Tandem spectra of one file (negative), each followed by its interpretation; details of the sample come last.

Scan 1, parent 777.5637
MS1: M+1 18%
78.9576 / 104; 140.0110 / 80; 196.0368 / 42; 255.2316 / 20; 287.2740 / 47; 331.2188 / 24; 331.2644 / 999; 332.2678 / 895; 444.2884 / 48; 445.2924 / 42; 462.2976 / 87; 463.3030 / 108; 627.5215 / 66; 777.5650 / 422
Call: Composition C45H79NO7P-; not identified further. What was isolated is the M+1 isotope of that ion. RT 343 s. Collision energy 30.

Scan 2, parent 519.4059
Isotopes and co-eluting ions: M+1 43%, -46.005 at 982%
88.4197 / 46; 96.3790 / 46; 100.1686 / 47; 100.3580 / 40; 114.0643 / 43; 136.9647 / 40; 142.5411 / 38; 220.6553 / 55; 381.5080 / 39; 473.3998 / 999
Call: Composition C32H55O5-; not identified further. RT 320 s. Collision energy 30.
Annotated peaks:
  m/z 473.3998 C31H53O3- loss of CH2O2

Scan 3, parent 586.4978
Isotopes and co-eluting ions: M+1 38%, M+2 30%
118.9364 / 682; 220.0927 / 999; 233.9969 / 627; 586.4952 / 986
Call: Composition C35H69ClNO3-; not identified further. Another ion of the same compound would help confirm this. Much of the strong signal is not assigned to this ion. RT 350 s. Collision energy 30.

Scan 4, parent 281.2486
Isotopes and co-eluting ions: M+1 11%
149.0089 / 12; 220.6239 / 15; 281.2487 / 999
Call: Composition C18H33O2-; not identified further. May be an in-source fragment. RT 348 s. Collision energy 30.

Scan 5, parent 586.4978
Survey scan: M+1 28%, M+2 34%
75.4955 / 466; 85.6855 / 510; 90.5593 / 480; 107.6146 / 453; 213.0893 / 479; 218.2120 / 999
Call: Composition C35H69ClNO3-; not identified further. Another ion of the same compound would help confirm this. Much of the strong signal is not assigned to this ion. RT 352 s. Collision energy 30.

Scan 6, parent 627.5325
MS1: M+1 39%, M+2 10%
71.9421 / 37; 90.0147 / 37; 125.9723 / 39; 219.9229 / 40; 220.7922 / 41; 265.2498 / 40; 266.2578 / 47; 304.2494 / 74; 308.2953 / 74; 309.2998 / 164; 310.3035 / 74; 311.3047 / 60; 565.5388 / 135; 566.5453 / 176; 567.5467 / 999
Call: Likely inorganic or metal-containing ion. RT 370 s. Collision energy 30.

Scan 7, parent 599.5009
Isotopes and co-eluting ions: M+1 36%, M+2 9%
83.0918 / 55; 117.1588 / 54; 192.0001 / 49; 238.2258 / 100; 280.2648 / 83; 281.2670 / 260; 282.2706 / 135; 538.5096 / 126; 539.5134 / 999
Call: Likely inorganic or metal-containing ion. This scan alone may not settle the call. RT 328 s. Collision energy 30.

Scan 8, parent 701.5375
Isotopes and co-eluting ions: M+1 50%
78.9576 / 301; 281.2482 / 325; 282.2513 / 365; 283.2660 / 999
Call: Ion formula probably C43H73O7-. This scan alone may not settle the call. RT 368 s. Collision energy 30.

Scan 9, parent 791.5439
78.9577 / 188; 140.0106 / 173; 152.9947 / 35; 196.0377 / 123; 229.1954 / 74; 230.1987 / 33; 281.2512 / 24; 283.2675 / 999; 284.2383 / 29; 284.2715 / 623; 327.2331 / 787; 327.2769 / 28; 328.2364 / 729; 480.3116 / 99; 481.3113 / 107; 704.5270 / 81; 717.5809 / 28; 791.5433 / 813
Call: Composition C45H77NO8P-; not identified further. What was isolated is the M+1 isotope of that ion. RT 323 s. Collision energy 30.

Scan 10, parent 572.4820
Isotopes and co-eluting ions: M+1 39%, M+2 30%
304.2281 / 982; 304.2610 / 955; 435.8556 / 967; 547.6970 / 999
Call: Composition C34H67ClNO3-; not identified further. Another ion of the same compound would help confirm this. Much of the strong signal is not assigned to this ion. RT 330 s. Collision energy 30.

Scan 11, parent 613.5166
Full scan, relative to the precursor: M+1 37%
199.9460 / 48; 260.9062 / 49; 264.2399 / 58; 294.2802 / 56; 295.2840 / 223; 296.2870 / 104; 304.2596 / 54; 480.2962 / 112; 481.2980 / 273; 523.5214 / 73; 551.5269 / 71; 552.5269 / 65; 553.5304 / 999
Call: Ranked ion formulas (unconfirmed): C35H69N2O6- 0.34. RT 349 s. Collision energy 30.

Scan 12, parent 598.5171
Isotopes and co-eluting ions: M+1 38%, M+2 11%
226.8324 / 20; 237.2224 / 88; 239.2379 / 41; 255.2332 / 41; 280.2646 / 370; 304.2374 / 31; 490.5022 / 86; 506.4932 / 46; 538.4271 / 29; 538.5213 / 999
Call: Ranked ion formulas (unconfirmed): C34H68N3O5- 0.27. RT 343 s. Collision energy 30.

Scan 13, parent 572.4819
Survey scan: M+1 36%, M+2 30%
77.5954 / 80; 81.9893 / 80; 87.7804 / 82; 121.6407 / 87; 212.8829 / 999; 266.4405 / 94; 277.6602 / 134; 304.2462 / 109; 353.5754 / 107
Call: Composition C34H67ClNO3-; not identified further. Another ion of the same compound would help confirm this. Much of the strong signal is not assigned to this ion. RT 328 s. Collision energy 30.

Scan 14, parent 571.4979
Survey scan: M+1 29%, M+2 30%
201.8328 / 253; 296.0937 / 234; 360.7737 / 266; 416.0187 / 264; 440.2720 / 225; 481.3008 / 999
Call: Ion formula probably C34H68ClN2O2-. Another ion of the same compound would help confirm this. Much of the strong signal is not assigned to this ion. RT 342 s. Collision energy 30.

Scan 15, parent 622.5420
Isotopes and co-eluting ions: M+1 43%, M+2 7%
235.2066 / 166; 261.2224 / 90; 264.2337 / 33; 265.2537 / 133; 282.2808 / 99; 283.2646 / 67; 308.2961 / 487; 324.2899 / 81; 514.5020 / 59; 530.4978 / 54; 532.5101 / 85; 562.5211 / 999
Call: Tentatively the lipid Cer 36:2;O2 (C36H69NO3, [M+CH3COO]-). RT 336 s. Collision energy 30.
Annotated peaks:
  m/z 235.2066 C16H27O-
  m/z 261.2224 C18H29O-
  m/z 265.2537 C18H33O-
  m/z 282.2808 C18H36NO-
  m/z 283.2646 C18H35O2-
  m/z 308.2961 C20H38NO-
  m/z 324.2899 C20H38NO2-
  m/z 532.5101 C35H66NO2- loss of C3H6O3
  m/z 562.5211 C36H68NO3- loss of C2H4O2

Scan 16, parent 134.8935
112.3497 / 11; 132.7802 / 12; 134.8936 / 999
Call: Likely inorganic or metal-containing ion. This scan alone may not settle the call. RT 352 s. Collision energy 30.

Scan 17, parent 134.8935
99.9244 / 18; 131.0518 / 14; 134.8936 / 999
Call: Likely inorganic or metal-containing ion. This scan alone may not settle the call. RT 355 s. Collision energy 30.

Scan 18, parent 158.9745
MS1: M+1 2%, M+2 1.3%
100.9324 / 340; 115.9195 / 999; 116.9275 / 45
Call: Likely inorganic or metal-containing ion. RT 352 s. Collision energy 30.

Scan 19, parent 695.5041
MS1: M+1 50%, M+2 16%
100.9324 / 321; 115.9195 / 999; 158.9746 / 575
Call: Likely inorganic or metal-containing ion. RT 341 s. Collision energy 30.

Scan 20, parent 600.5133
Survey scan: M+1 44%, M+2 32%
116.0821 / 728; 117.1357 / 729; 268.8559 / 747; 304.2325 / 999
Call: Composition C36H71ClNO3-; not identified further. Another ion of the same compound would help confirm this. Much of the strong signal is not assigned to this ion. RT 367 s. Collision energy 30.

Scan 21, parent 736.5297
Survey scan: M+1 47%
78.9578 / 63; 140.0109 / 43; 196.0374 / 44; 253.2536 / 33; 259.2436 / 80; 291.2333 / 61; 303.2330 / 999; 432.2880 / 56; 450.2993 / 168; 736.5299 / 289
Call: Ion formula probably C42H75NO7P-. RT 327 s. Collision energy 30.
Annotated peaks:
  m/z 140.0109 C2H7NO4P-
  m/z 196.0374 C5H11NO5P-
  m/z 259.2436 C19H31-
  m/z 291.2333 C19H31O2-
  m/z 303.2330 C20H31O2-
  m/z 432.2880 C22H43NO5P-
  m/z 450.2993 C22H45NO6P-
  m/z 736.5299 C42H75NO7P- precursor

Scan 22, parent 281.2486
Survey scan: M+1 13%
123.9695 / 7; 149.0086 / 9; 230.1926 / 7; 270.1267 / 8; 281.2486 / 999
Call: Composition C18H33O2-; not identified further. May be an in-source fragment. RT 324 s. Collision energy 30.

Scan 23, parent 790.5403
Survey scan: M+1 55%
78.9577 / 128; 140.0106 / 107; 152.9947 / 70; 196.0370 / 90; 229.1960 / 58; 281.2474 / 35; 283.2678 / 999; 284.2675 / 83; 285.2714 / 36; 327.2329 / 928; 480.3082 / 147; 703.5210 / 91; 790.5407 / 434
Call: Composition C45H77NO8P-; not identified further. Class: Glycerophospholipids. RT 326 s. Collision energy 30.
Annotated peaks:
  m/z 140.0106 C6H4O4-•
  m/z 196.0370 C5H11NO5P-
  m/z 229.1960 C17H25-
  m/z 327.2329 C22H31O2-
  m/z 480.3082 C23H47NO7P-
  m/z 790.5407 C45H77NO8P- precursor

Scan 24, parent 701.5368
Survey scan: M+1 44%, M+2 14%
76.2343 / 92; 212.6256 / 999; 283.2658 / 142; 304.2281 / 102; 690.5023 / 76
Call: Ion formula probably C43H73O7-. This scan alone may not settle the call. Much of the strong signal is not assigned to this ion. RT 371 s. Collision energy 30.

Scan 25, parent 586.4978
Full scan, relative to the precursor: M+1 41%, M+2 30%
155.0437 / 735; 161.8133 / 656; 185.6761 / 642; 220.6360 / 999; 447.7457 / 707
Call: Composition C35H69ClNO3-; not identified further. Another ion of the same compound would help confirm this. Much of the strong signal is not assigned to this ion. RT 347 s. Collision energy 30.

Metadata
Organism: Homo sapiens
MS platform: Thermo Q Exactive HF hybrid Orbitrap
Study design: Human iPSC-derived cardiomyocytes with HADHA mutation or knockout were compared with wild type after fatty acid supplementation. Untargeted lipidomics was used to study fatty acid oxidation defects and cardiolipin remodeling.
Mass range: lowmz
Treatment: fatty acid supplementation
Genotype: HADHA knockout
Method: reversed phase C18, negative mode
Material: iPSC-derived cardiomyocytes
Time: 6 days
Data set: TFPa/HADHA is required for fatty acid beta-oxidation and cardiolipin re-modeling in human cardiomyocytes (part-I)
